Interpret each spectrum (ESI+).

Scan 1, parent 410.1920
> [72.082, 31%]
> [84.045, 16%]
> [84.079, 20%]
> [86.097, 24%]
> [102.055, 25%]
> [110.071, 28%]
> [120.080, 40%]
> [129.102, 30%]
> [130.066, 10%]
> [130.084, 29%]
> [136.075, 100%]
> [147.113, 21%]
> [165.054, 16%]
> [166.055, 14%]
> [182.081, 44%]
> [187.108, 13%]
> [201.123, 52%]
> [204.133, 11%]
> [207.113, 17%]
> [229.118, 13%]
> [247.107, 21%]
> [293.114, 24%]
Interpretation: Tentatively Glu-Val-Tyr, CC(C)C(NC(=O)C(N)CCC(=O)O)C(=O)NC(Cc1ccc(O)cc1)C(=O)O or a related isomer (C19H27N3O7, [M+H]+). Observed at 3.3 min.
Fragment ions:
m/z 293.114 C14H17N2O5+ (loss of C5H11NO2)
m/z 229.118 C10H17N2O4+ (loss of C9H11NO3)
m/z 207.113 C11H15N2O2+
m/z 204.133 C8H18N3O3+
m/z 201.123 C9H17N2O3+
m/z 187.108 C8H15N2O3+
m/z 182.081 C9H12NO3+
m/z 165.054 C9H9O3+
m/z 147.113 C6H15N2O2+
m/z 136.075 C8H10NO+
m/z 130.066 C9H8N+
m/z 129.102 C6H13N2O+
m/z 110.071 C5H8N3+
m/z 102.055 C4H8NO2+
m/z 86.097 C5H12N+
m/z 84.045 C4H6NO+
m/z 72.082 C4H10N+
Structure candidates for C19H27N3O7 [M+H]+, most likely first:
Glu-Val-Tyr, CC(C)C(NC(=O)C(N)CCC(=O)O)C(=O)NC(Cc1ccc(O)cc1)C(=O)O (0.08)
Val-Glu-Tyr, CC(C)C(N)C(=O)NC(CCC(=O)O)C(=O)NC(Cc1ccc(O)cc1)C(=O)O (0.05)
not listed (0.87)

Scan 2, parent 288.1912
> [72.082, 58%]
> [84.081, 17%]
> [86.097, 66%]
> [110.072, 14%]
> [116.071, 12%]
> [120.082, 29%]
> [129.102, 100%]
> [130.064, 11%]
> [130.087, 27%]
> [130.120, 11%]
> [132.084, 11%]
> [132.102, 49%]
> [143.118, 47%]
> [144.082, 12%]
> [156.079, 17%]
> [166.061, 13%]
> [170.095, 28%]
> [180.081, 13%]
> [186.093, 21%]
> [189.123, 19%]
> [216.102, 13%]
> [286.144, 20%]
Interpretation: Ion C13H26N3O4+, likely [M+H]+ of C13H25N3O4; structure open. Observed at 3.5 min.
Fragment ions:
m/z 189.123 C8H17N2O3+ (loss of C5H9NO)
m/z 170.095 C12H12N+ (loss of CH14N2O4)
m/z 144.082 C10H10N+ (loss of C3H16N2O4)
m/z 143.118 C7H15N2O+ (loss of C6H11NO3)
m/z 132.102 C6H14NO2+ (loss of C7H12N2O2)
m/z 130.087 C6H12NO2+ (loss of C7H14N2O2)
m/z 129.102 C6H13N2O+ (loss of C7H13NO3)
m/z 116.071 C5H10NO2+ (loss of C8H16N2O2)
m/z 110.072 C5H8N3+ (loss of C8H18O4)
m/z 86.097 C5H12N+
m/z 84.081 C5H10N+
Structure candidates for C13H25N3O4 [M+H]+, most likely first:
Gly-Val-Ile, CCC(C)C(NC(=O)C(NC(=O)CN)C(C)C)C(=O)O (0.09)
Gly-Val-Leu, CC(C)CC(NC(=O)C(NC(=O)CN)C(C)C)C(=O)O (0.07)
not listed (0.84)

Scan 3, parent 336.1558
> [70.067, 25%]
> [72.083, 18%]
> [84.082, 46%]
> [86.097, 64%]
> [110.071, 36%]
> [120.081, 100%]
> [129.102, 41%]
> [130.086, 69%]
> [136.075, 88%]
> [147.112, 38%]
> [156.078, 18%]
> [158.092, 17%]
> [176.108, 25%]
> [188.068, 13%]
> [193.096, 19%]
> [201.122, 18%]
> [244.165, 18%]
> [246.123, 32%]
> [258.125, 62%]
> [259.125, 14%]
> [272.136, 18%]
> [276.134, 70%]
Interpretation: Tentative composition C16H22N3O5+. The call may need more than this one scan. Observed at 3.3 min.
Fragment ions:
m/z 276.134 C14H18N3O3+ (loss of C2H4O2)
m/z 272.136 C12H20N2O5+•
m/z 176.108 C11H14NO+ (loss of C5H8N2O4)
m/z 158.092 C6H12N3O2+ (loss of C10H10O3)
m/z 136.075 C8H10NO+
m/z 130.086 C6H12NO2+
m/z 129.102 C6H13N2O+
m/z 110.071 C5H8N3+
m/z 86.097 C5H12N+
Structure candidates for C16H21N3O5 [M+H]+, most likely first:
Tyr-Gly-Pro, NC(Cc1ccc(O)cc1)C(=O)NCC(=O)N1CCCC1C(=O)O (0.39)
not listed (0.61)

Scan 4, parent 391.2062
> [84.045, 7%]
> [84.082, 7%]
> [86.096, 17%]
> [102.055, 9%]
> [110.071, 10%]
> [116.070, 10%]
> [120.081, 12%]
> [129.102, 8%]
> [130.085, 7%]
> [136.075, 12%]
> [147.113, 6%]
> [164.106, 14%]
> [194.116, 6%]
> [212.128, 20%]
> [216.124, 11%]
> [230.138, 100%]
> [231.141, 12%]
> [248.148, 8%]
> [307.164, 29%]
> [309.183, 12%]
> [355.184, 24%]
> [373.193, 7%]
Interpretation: Ion C17H31N2O8+, likely [M+H]+ of C17H30N2O8; structure open. This scan alone may not settle the call. Observed at 3.3 min.
Fragment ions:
m/z 307.164 C16H23N2O4+ (loss of CH8O4)
m/z 230.138 C11H20NO4+ (loss of C6H11NO4)
m/z 212.128 C11H18NO3+ (loss of C6H13NO5)
m/z 164.106 C10H14NO+
m/z 147.113 C6H15N2O2+
m/z 136.075 C8H10NO+
m/z 129.102 C6H13N2O+
m/z 116.070 C5H10NO2+
m/z 102.055 C4H8NO2+
m/z 86.096 C5H12N+
m/z 84.082 C5H10N+
m/z 84.045 C4H6NO+
Structure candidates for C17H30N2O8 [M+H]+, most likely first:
CC(C)CC(NCC(=O)C(O)C(O)C(O)CO)C(=O)N1CCCC1C(=O)O (in silico) (0.16)
not listed (0.84)

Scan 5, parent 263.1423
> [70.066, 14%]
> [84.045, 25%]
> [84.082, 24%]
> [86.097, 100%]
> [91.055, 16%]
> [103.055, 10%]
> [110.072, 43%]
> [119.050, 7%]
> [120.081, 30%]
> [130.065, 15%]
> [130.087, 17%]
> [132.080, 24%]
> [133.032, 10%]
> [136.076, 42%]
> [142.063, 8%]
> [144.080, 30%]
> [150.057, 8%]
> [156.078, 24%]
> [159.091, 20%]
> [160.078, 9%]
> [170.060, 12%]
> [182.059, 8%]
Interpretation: Tentatively H-Ile-Met-OH, CCC(C)C(N)C(=O)NC(CCSC)C(=O)O or a related isomer (C11H22N2O3S, [M+H]+). Observed at 3.2 min.
Fragment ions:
m/z 159.091 C10H11N2+ (loss of CH12O3S)
m/z 150.057 C5H12NO2S+ (loss of C6H11NO)
m/z 144.080 C10H10N+ (loss of CH13NO3S)
m/z 136.076 C8H10NO+ (loss of C3H13NO2S)
m/z 133.032 C5H9O2S+ (loss of C6H14N2O)
m/z 132.080 C9H10N+ (loss of C2H13NO3S)
m/z 130.087 C6H12NO2+ (loss of C5H11NOS)
m/z 130.065 C9H8N+ (loss of C2H15NO3S)
m/z 119.050 C8H7O+ (loss of C3H16N2O2S)
m/z 103.055 C8H7+ (loss of C3H16N2O3S)
m/z 91.055 C7H7+ (loss of C4H16N2O3S)
m/z 86.097 C5H12N+ (loss of C6H11NO3S)
m/z 84.082 C5H10N+ (loss of C6H13NO3S)
m/z 84.045 C4H6NO+ (loss of C7H17NO2S)

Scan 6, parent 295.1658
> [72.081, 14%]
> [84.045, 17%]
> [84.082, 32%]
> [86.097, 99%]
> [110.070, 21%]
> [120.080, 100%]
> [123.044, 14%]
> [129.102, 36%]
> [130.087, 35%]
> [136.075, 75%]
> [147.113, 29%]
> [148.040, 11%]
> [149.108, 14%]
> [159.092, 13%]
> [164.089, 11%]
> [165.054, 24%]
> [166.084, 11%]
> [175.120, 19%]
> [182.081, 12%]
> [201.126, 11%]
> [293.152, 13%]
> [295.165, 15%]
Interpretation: [M+H]+ of C15H22N2O4; probably H-Leu-Tyr-OH, CC(C)CC(N)C(=O)NC(Cc1ccc(O)cc1)C(=O)O or a near isomer. Observed at 3.2 min.
Fragment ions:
m/z 295.165 C15H23N2O4+ (precursor)
m/z 182.081 C9H12NO3+ (loss of C6H11NO)
m/z 165.054 C9H9O3+ (loss of C6H14N2O)
m/z 159.092 C10H11N2+ (loss of C5H12O4)
m/z 149.108 C9H13N2+ (loss of C6H10O4)
m/z 148.040 C8H6NO2+ (loss of C7H17NO2)
m/z 147.113 C6H15N2O2+ (loss of C9H8O2)
m/z 136.075 C8H10NO+ (loss of C7H13NO3)
m/z 130.087 C6H12NO2+ (loss of C9H11NO2)
m/z 129.102 C6H13N2O+ (loss of C9H10O3)
m/z 123.044 C7H7O2+ (loss of C8H16N2O2)
m/z 86.097 C5H12N+
m/z 84.045 C4H6NO+
m/z 72.081 C4H10N+
Structure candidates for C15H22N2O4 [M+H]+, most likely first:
H-Leu-Tyr-OH, CC(C)CC(N)C(=O)NC(Cc1ccc(O)cc1)C(=O)O (0.12)
2-(6-aminohexanoylamino)-3-(4-hydroxyphenyl)propanoic acid, NCCCCCC(=O)NC(Cc1ccc(O)cc1)C(=O)O (0.05)
not listed (0.83)

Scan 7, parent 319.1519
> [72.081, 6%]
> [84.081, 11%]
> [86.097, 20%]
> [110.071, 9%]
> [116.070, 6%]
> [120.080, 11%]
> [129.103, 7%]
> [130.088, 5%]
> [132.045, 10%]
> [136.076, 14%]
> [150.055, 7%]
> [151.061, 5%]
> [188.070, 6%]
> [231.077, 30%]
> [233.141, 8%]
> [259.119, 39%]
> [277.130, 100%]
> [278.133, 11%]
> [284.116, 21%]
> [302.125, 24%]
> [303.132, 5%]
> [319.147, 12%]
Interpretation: Tentative composition C14H19N6O3+. This scan alone may not settle the call. Observed at 3.4 min.
Fragment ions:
m/z 302.125 C14H16N5O3+ (loss of NH3)
m/z 277.130 C13H17N4O3+ (loss of CH2N2)
m/z 259.119 C13H15N4O2+ (loss of CH4N2O)
m/z 231.077 C12H11N2O3+ (loss of C2H8N4)
m/z 188.070 C11H10NO2+ (loss of C3H9N5O)
m/z 151.061 C6H7N4O+ (loss of C8H12N2O2)
m/z 150.055 C8H8NO2+ (loss of C6H11N5O)
m/z 136.076 C8H10NO+ (loss of C6H9N5O2)
m/z 132.045 C8H6NO+ (loss of C6H13N5O2)
m/z 129.103 C6H13N2O+ (loss of C8H6N4O2)
m/z 116.070 C5H10NO2+
m/z 110.071 C5H8N3+
m/z 86.097 C5H12N+
m/z 84.081 C5H10N+
m/z 72.081 C4H10N+

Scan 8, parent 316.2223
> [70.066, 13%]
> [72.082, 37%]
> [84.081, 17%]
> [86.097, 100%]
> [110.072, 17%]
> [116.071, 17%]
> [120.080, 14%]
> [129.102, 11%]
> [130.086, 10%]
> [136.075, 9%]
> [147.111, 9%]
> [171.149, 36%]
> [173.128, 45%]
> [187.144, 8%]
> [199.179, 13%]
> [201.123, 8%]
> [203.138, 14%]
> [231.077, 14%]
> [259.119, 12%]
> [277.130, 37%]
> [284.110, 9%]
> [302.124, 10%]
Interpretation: Ion C15H30N3O4+, likely [M+H]+ of C15H29N3O4; structure open. Observed at 3.4 min.
Fragment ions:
m/z 203.138 C9H19N2O3+ (loss of C6H11NO)
m/z 201.123 C9H17N2O3+ (loss of C6H13NO)
m/z 187.144 C9H19N2O2+ (loss of C6H11NO2)
m/z 173.128 C8H17N2O2+ (loss of C7H13NO2)
m/z 171.149 C9H19N2O+ (loss of C6H11NO3)
m/z 130.086 C6H12NO2+ (loss of C9H18N2O2)
m/z 129.102 C6H13N2O+ (loss of C9H17NO3)
m/z 116.071 C5H10NO2+
m/z 110.072 C5H8N3+
m/z 86.097 C5H12N+
m/z 84.081 C5H10N+
m/z 72.082 C4H10N+
m/z 70.066 C4H8N+

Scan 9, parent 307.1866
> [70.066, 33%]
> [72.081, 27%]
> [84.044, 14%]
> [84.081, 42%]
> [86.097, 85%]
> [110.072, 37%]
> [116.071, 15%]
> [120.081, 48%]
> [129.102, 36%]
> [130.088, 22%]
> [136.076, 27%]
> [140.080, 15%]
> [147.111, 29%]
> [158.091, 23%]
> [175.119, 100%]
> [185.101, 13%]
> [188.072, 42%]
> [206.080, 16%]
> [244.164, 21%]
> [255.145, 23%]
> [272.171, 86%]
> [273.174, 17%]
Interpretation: Low-mass fragments fit 129.102 C6H13N2O+, 116.071 C5H10NO2+, 84.081 C5H10N+, 84.044 C4H6NO+, 72.081 C4H10N+. Formula: undetermined. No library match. Observed at 3.3 min.

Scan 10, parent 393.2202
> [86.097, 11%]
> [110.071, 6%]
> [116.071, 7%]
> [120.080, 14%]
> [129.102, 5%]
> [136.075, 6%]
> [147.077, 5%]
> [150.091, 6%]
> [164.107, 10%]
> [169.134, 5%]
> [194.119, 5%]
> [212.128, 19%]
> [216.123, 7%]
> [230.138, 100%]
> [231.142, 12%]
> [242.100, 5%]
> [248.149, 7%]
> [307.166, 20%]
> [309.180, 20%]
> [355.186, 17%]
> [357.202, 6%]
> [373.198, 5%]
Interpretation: Low-mass fragments fit 169.134 C9H17N2O+, 164.107 C10H14NO+, 150.091 C9H12NO+, 147.077 C5H11N2O3+, 136.075 C8H10NO+, 116.071 C5H10NO2+, 110.071 C5H8N3+, 86.097 C5H12N+. Formula: undetermined. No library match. Observed at 3.2 min.

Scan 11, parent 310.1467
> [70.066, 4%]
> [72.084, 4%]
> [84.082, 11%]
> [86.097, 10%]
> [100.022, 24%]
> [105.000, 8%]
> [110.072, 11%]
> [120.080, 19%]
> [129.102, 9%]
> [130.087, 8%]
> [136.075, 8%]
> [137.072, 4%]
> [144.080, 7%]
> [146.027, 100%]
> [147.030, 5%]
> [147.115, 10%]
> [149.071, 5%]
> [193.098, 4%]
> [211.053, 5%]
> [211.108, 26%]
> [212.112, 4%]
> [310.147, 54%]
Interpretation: Tentative composition C16H24NO3S+. This scan alone may not settle the call. Observed at 3.5 min.
Fragment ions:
m/z 310.147 C16H24NO3S+ (precursor)
m/z 146.027 C5H8NO2S+ (loss of C11H16O)
m/z 144.080 C10H10N+ (loss of C6H14O3S)
m/z 136.075 C8H10NO+ (loss of C8H14O2S)
m/z 130.087 C6H12NO2+ (loss of C10H12OS)
m/z 105.000 C3H5O2S+
m/z 100.022 C4H6NS+
m/z 86.097 C5H12N+
m/z 70.066 C4H8N+
Structure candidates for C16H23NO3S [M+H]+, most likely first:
CCC(C)(C)c1ccc(OCC2NC(C(=O)O)CS2)cc1 (0.21)
Cc1ccc(C(C)(C)C)c(OCC2NC(C(=O)O)CS2)c1 (0.04)
not listed (0.75)

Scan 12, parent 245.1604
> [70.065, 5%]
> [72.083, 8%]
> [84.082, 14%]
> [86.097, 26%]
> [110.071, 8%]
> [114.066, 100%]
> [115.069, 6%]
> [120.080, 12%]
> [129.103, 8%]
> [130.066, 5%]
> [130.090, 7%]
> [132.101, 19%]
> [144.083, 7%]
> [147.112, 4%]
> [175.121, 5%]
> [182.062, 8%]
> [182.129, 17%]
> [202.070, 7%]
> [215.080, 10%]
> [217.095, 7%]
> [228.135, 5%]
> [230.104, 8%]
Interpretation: Ion C10H21N4O3+, likely [M+H]+ of C10H20N4O3; structure open. Observed at 3.2 min.
Fragment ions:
m/z 228.135 C10H18N3O3+ (loss of NH3)
m/z 182.129 C9H16N3O+ (loss of CH5NO2)
m/z 147.112 C6H15N2O2+ (loss of C4H6N2O)
m/z 132.101 C6H14NO2+ (loss of C4H7N3O)
m/z 130.066 C9H8N+ (loss of CH13N3O3)
m/z 129.103 C6H13N2O+ (loss of C4H8N2O2)
m/z 114.066 C4H8N3O+ (loss of C6H13NO2)
m/z 110.071 C5H8N3+ (loss of C5H13NO3)
m/z 86.097 C5H12N+ (loss of C5H9N3O3)
m/z 70.065 C4H8N+ (loss of C6H13N3O3)
Structure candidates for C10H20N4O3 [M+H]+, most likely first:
CCC(C)C(NC(=O)CN(C)C(=N)N)C(=O)O (0.08)
CC(C)CC(NC(=O)CN(C)C(=N)N)C(=O)O (0.07)
not listed (0.85)

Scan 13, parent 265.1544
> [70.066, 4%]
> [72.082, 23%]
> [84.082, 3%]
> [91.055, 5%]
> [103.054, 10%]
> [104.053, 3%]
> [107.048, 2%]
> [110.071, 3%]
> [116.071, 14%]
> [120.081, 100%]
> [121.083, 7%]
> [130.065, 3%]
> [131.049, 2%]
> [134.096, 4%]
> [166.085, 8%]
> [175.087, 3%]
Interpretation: [M+H]+ of C14H20N2O3; probably Phenylalanylvaline, CC(C)C(NC(=O)C(N)Cc1ccccc1)C(=O)O or a near isomer. Observed at 3.4 min.
Fragment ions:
m/z 166.085 C9H12NO2+ (loss of C5H9NO)
m/z 116.071 C5H10NO2+ (loss of C9H11NO)
m/z 103.054 C8H7+ (loss of C6H14N2O3)
m/z 91.055 C7H7+ (loss of C7H14N2O3)
m/z 70.066 C4H8N+ (loss of C10H13NO3)
Structure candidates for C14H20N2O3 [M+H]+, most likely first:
Phenylalanylvaline, CC(C)C(NC(=O)C(N)Cc1ccccc1)C(=O)O (0.74)
not listed (0.26)

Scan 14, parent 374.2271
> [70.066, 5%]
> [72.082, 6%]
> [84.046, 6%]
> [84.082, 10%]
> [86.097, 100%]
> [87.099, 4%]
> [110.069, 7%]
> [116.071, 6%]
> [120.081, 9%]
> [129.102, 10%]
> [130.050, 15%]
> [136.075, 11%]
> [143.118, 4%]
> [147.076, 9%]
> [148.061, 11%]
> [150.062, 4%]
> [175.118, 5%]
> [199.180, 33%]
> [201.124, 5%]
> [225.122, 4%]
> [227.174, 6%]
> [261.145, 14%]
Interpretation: Tentatively Leu-Ile-Glu, CCC(C)C(NC(=O)C(N)CC(C)C)C(=O)NC(CCC(=O)O)C(=O)O or a related isomer (C17H31N3O6, [M+H]+). Observed at 3.3 min.
Fragment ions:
m/z 261.145 C11H21N2O5+ (loss of C6H11NO)
m/z 227.174 C12H23N2O2+ (loss of C5H9NO4)
m/z 201.124 C9H17N2O3+ (loss of C8H15NO3)
m/z 199.180 C11H23N2O+ (loss of C6H9NO5)
m/z 148.061 C5H10NO4+
m/z 147.076 C5H11N2O3+
m/z 143.118 C7H15N2O+
m/z 136.075 C8H10NO+
m/z 130.050 C5H8NO3+
m/z 129.102 C6H13N2O+
m/z 116.071 C5H10NO2+
m/z 86.097 C5H12N+

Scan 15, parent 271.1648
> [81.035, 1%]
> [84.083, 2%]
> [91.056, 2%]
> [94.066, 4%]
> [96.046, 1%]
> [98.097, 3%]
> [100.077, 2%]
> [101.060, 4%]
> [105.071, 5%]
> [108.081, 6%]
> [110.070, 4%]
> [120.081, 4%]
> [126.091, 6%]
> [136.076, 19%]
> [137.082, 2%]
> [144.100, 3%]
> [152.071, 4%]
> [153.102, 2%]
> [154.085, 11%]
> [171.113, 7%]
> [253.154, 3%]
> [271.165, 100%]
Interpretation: Ion C13H23N2O4+, likely [M+H]+ of C13H22N2O4; structure open. Observed at 3.3 min.
Fragment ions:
m/z 271.165 C13H23N2O4+ (precursor)
m/z 253.154 C13H21N2O3+ (loss of H2O)
m/z 171.113 C8H15N2O2+ (loss of C5H8O2)
m/z 154.085 C8H12NO2+ (loss of C5H11NO2)
m/z 153.102 C8H13N2O+ (loss of C5H10O3)
m/z 152.071 C8H10NO2+ (loss of C5H13NO2)
m/z 136.076 C8H10NO+ (loss of C5H13NO3)
m/z 126.091 C7H12NO+ (loss of C6H11NO3)
m/z 108.081 C7H10N+ (loss of C6H13NO4)
m/z 105.071 C8H9+ (loss of C5H14N2O4)
m/z 101.060 C5H9O2+ (loss of C8H14N2O2)
m/z 100.077 C5H10NO+ (loss of C8H13NO3)
m/z 98.097 C6H12N+ (loss of C7H11NO4)
m/z 94.066 C6H8N+ (loss of C7H15NO4)
Structure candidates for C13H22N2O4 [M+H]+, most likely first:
O=C(O)CCCCN=CCC=NCCCCC(=O)O (in silico) (0.10)
not listed (0.90)

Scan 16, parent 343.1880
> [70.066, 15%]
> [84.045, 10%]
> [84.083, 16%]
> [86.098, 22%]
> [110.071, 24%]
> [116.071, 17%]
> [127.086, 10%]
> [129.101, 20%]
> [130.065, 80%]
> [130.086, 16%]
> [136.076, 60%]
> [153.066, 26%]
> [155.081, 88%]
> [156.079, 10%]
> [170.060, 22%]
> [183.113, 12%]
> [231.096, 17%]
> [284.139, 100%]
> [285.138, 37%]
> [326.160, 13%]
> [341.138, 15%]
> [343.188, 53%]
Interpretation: Low-mass fragments fit 155.081 C7H11N2O2+, 153.066 C7H9N2O2+, 136.076 C8H10NO+, 130.065 C9H8N+, 116.071 C5H10NO2+, 110.071 C5H8N3+, 70.066 C4H8N+. Ranked ion formulas (unconfirmed): C17H23N6O2+ (75% of fragment height). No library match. Observed at 3.2 min.

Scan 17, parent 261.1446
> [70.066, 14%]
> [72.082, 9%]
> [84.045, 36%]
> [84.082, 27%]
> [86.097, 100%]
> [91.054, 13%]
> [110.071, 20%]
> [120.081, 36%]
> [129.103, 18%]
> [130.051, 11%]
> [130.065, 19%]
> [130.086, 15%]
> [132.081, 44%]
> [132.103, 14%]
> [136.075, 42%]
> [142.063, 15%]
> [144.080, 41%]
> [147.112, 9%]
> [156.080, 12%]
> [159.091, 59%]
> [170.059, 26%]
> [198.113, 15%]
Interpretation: Tentatively gamma-Glutamylleucine, CC(C)CC(NC(=O)CCC(N)C(=O)O)C(=O)O or a related isomer (C11H20N2O5, [M+H]+). This scan alone may not settle the call. Observed at 3.2 min.
Fragment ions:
m/z 198.113 C10H16NO3+ (loss of CH5NO2)
m/z 159.091 C10H11N2+ (loss of CH10O5)
m/z 147.112 C6H15N2O2+ (loss of C5H6O3)
m/z 144.080 C10H10N+ (loss of CH11NO5)
m/z 136.075 C8H10NO+ (loss of C3H11NO4)
m/z 132.103 C6H14NO2+ (loss of C5H7NO3)
m/z 132.081 C9H10N+ (loss of C2H11NO5)
m/z 130.086 C6H12NO2+ (loss of C5H9NO3)
m/z 130.065 C9H8N+ (loss of C2H13NO5)
m/z 130.051 C5H8NO3+ (loss of C6H13NO2)
m/z 129.103 C6H13N2O+ (loss of C5H8O4)
m/z 91.054 C7H7+ (loss of C4H14N2O5)
m/z 86.097 C5H12N+ (loss of C6H9NO5)
Structure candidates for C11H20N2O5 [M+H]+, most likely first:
gamma-Glu-Ile, CCC(C)C(NC(=O)CCC(N)C(=O)O)C(=O)O (0.20)
gamma-Glutamylleucine, CC(C)CC(NC(=O)CCC(N)C(=O)O)C(=O)O (0.19)
Glu-Leu, CC(C)CC(NC(=O)C(N)CCC(=O)O)C(=O)O (0.05)
not listed (0.56)

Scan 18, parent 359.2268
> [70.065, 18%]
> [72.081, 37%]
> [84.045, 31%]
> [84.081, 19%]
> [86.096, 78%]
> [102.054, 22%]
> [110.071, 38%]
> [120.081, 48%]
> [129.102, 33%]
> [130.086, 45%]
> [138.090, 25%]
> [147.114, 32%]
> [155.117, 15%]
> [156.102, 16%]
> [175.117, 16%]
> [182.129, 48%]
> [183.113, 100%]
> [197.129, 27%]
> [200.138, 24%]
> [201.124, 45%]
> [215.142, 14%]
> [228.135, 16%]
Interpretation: Tentatively Gln-Val-Leu, CC(C)CC(NC(=O)C(NC(=O)C(N)CCC(N)=O)C(C)C)C(=O)O or a related isomer (C16H30N4O5, [M+H]+). Observed at 3.5 min.
Fragment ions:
m/z 228.135 C10H18N3O3+ (loss of C6H13NO2)
m/z 215.142 C13H17N3+•
m/z 201.124 C9H17N2O3+ (loss of C7H14N2O2)
m/z 200.138 C9H18N3O2+ (loss of C7H13NO3)
m/z 197.129 C10H17N2O2+ (loss of C6H14N2O3)
m/z 183.113 C9H15N2O2+ (loss of C7H16N2O3)
m/z 182.129 C9H16N3O+ (loss of C7H15NO4)
m/z 156.102 C8H14NO2+
m/z 155.117 C8H15N2O+
m/z 138.090 C8H12NO+
m/z 130.086 C6H12NO2+
m/z 129.102 C6H13N2O+
m/z 110.071 C5H8N3+
m/z 86.096 C5H12N+
m/z 84.081 C5H10N+
m/z 84.045 C4H6NO+
m/z 72.081 C4H10N+
m/z 70.065 C4H8N+
Structure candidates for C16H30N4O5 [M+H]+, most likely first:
Gln-Val-Leu, CC(C)CC(NC(=O)C(NC(=O)C(N)CCC(N)=O)C(C)C)C(=O)O (0.28)
Gln-Val-Ile, CCC(C)C(NC(=O)C(NC(=O)C(N)CCC(N)=O)C(C)C)C(=O)O (0.08)
not listed (0.64)

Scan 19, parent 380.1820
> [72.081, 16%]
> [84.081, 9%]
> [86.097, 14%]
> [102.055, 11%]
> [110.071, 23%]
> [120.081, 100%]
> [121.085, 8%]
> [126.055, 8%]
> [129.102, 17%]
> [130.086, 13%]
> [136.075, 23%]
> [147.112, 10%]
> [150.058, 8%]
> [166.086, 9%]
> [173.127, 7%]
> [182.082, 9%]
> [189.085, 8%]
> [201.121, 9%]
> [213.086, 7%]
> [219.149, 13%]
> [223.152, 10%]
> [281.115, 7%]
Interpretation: Ion C18H26N3O6+, likely [M+H]+ of C18H25N3O6; structure open. Observed at 3.3 min.
Fragment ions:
m/z 219.149 C13H19N2O+ (loss of C5H7NO5)
m/z 213.086 C9H13N2O4+ (loss of C9H13NO2)
m/z 182.082 C9H12NO3+ (loss of C9H14N2O3)
m/z 166.086 C9H12NO2+
m/z 147.112 C6H15N2O2+
m/z 130.086 C6H12NO2+
m/z 129.102 C6H13N2O+
m/z 126.055 C6H8NO2+
m/z 110.071 C5H8N3+
m/z 102.055 C4H8NO2+
m/z 84.081 C5H10N+
m/z 72.081 C4H10N+
Structure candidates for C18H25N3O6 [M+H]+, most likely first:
Val-Phe-Asp, CC(C)C(N)C(=O)NC(Cc1ccccc1)C(=O)NC(CC(=O)O)C(=O)O (0.20)
not listed (0.80)

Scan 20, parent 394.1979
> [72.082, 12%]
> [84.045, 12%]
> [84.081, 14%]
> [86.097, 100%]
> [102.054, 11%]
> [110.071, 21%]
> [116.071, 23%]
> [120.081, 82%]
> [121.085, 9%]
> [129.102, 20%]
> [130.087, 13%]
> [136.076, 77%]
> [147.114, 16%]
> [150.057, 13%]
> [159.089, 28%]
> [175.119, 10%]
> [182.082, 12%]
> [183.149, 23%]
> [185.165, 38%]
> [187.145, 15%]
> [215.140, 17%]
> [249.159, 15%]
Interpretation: [M+H]+ of C19H27N3O6; probably Glu-Val-Phe, CC(C)C(NC(=O)C(N)CCC(=O)O)C(=O)NC(Cc1ccccc1)C(=O)O or a near isomer. This scan alone may not settle the call. Observed at 3.5 min.
Fragment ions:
m/z 249.159 C14H21N2O2+ (loss of C5H7NO4)
m/z 215.140 C10H19N2O3+ (loss of C9H9NO3)
m/z 187.145 C9H19N2O2+
m/z 185.165 C10H21N2O+
m/z 183.149 C10H19N2O+
m/z 182.082 C9H12NO3+
m/z 136.076 C8H10NO+
m/z 130.087 C6H12NO2+
m/z 129.102 C6H13N2O+
m/z 116.071 C5H10NO2+
m/z 110.071 C5H8N3+
m/z 102.054 C4H8NO2+
m/z 86.097 C5H12N+
m/z 84.081 C5H10N+
m/z 84.045 C4H6NO+

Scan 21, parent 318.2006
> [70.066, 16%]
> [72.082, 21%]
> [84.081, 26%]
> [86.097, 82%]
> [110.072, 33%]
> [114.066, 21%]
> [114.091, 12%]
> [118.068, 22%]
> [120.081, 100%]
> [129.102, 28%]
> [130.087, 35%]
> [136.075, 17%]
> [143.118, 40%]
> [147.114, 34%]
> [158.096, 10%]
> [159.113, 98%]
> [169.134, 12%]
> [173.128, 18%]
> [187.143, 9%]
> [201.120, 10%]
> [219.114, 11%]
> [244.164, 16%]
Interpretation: Tentative composition C14H28N3O5+. Another ion of the same compound would help confirm this. Observed at 3.5 min.
Fragment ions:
m/z 173.128 C8H17N2O2+ (loss of C6H11NO3)
m/z 169.134 C9H17N2O+ (loss of C5H11NO4)
m/z 159.113 C7H15N2O2+ (loss of C7H13NO3)
m/z 158.096 C11H12N+ (loss of C3H16N2O5)
m/z 147.114 C6H15N2O2+ (loss of C8H13NO3)
m/z 143.118 C7H15N2O+ (loss of C7H13NO4)
m/z 136.075 C8H10NO+ (loss of C6H18N2O4)
m/z 129.102 C6H13N2O+ (loss of C8H15NO4)
m/z 114.091 C6H12NO+
m/z 114.066 C4H8N3O+
m/z 110.072 C5H8N3+
m/z 86.097 C5H12N+
m/z 84.081 C5H10N+
m/z 72.082 C4H10N+

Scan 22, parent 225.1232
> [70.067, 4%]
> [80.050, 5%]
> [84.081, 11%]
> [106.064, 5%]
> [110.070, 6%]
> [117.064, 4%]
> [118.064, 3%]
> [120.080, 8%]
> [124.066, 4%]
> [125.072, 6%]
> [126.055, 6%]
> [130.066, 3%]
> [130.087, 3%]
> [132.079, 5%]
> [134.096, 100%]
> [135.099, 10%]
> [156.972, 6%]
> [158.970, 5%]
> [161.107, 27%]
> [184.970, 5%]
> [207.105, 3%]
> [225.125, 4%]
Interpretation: Tentative composition C11H17N2O3+. Observed at 3.3 min.
Fragment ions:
m/z 225.125 C11H17N2O3+ (precursor)
m/z 161.107 C10H13N2+ (loss of CH2O2 + H2O)
m/z 134.096 C9H12N+ (loss of C2H5NO3)
m/z 126.055 C6H8NO2+ (loss of C5H9NO)
m/z 125.072 C6H9N2O+ (loss of C5H8O2)
m/z 84.081 C5H10N+ (loss of C6H7NO3)
m/z 80.050 C5H6N+ (loss of C6H11NO3)

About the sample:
Source: Mus musculus
Mass spectrometer: maXis
Preparation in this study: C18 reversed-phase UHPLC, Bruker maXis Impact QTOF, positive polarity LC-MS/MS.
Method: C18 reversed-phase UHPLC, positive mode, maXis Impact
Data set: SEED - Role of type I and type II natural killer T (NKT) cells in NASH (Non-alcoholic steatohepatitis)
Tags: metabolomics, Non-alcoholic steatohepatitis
